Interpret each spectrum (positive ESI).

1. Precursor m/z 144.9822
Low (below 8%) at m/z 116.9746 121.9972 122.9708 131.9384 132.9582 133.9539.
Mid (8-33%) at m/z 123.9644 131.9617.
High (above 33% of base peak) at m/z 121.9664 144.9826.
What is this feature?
Likely inorganic or metal-containing ion. Estimated probability 0.80. tR 832 s.

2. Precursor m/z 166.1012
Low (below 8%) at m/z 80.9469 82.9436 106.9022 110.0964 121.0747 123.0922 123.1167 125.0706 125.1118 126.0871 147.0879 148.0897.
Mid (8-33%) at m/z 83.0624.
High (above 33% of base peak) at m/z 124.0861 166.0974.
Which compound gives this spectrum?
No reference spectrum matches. No confident formula. tR 831 s.

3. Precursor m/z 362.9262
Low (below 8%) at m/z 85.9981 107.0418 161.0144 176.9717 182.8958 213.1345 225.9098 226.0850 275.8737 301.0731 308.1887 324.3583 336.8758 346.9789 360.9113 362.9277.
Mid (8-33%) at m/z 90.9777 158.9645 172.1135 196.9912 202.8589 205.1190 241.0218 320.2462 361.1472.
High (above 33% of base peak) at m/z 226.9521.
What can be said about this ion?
Likely inorganic or metal-containing ion. This scan alone may not settle the call. Estimated probability 0.78. tR 830 s.

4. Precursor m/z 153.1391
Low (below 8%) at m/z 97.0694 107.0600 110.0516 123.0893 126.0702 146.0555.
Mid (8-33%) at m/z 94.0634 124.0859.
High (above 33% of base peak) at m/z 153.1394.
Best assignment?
Best ion formula, uncertain: C9H17N2+. This scan alone may not settle the call. tR 830 s.

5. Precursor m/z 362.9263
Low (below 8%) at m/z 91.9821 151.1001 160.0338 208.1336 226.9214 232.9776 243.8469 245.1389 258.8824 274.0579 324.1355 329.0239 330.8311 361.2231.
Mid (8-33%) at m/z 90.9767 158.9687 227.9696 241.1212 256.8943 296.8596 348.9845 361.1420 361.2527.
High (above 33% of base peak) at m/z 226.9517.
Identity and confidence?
Likely inorganic or metal-containing ion. Estimated probability 0.65. tR 833 s.

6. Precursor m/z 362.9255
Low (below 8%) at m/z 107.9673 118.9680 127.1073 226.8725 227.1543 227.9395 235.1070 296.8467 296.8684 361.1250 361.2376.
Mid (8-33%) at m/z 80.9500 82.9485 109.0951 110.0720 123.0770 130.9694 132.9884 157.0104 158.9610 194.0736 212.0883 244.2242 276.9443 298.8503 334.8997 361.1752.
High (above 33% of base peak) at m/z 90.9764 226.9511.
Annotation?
Likely inorganic or metal-containing ion. This scan alone may not settle the call. Estimated probability 0.77. tR 832 s.

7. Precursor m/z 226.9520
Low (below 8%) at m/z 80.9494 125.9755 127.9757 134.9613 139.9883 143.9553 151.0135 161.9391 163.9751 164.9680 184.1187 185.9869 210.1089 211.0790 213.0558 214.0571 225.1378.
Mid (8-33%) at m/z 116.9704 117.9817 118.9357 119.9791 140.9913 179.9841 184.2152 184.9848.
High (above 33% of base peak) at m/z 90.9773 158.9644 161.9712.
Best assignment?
Likely inorganic or metal-containing ion. Estimated probability 0.80. tR 827 s.

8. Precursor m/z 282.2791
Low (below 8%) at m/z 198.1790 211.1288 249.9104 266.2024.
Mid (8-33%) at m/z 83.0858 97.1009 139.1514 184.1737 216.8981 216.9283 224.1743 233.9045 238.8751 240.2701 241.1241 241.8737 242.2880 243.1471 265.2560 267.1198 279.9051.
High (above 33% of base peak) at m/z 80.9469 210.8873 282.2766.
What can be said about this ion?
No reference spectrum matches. No confident formula. Fragments with one fitting formula: 97.1009 C7H13+, 83.0858 C6H11+. tR 827 s.

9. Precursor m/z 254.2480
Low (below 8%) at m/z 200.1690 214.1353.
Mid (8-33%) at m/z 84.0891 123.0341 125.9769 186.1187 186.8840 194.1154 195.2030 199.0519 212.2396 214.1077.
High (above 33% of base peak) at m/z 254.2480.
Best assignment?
Best ion formula, uncertain: C16H32NO+. This scan alone may not settle the call. tR 829 s.

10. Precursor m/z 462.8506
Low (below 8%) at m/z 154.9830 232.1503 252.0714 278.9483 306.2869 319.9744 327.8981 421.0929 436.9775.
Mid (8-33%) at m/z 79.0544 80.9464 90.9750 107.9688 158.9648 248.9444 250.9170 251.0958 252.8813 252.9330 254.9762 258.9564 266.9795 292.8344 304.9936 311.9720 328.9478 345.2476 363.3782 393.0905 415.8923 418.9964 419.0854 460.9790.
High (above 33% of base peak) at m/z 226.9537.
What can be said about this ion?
Likely inorganic or metal-containing ion. Estimated probability 0.65. tR 835 s.

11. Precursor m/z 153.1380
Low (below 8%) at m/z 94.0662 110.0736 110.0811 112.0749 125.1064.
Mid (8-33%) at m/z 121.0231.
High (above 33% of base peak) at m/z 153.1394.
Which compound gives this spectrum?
Best ion formula, uncertain: C9H17N2+. This scan alone may not settle the call. tR 827 s.

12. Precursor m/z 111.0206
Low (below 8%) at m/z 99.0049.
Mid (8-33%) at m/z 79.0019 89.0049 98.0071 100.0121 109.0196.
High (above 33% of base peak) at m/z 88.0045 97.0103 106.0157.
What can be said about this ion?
Best ion formula, uncertain: C2H8O3P+. This scan alone may not settle the call. Much of the strong signal is not assigned to this ion. tR 828 s.

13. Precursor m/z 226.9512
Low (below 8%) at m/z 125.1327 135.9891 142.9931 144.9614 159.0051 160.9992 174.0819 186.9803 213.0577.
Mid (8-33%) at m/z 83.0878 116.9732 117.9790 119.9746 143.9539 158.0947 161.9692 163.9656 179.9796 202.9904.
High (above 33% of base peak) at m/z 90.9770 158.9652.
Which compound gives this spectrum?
Likely inorganic or metal-containing ion. This scan alone may not settle the call. Estimated probability 0.78. tR 828 s.

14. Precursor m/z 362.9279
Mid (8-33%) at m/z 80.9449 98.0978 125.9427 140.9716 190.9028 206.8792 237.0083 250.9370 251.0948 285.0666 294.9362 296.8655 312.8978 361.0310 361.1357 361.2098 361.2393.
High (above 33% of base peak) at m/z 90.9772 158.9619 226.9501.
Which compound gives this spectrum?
Likely inorganic or metal-containing ion. Estimated probability 0.65. tR 827 s.

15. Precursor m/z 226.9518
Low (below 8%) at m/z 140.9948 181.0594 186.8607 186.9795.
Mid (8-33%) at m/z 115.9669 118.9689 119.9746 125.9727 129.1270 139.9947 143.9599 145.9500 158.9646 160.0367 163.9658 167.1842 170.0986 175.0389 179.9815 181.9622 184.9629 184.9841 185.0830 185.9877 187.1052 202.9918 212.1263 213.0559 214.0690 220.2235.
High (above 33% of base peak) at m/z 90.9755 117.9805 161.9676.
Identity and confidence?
Likely inorganic or metal-containing ion. Estimated probability 0.65. tR 826 s.

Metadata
Source: Citrus sinensis
MS platform: maXis 4G
Preparation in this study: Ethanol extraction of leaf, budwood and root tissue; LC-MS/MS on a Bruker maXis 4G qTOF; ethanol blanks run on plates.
Sample metadata: material: Leaf; extract: ethanol; setting: orchard grove; strain: Valencia scion; genotype: rootstock Swingle; disease rating: 2.5
Dataset: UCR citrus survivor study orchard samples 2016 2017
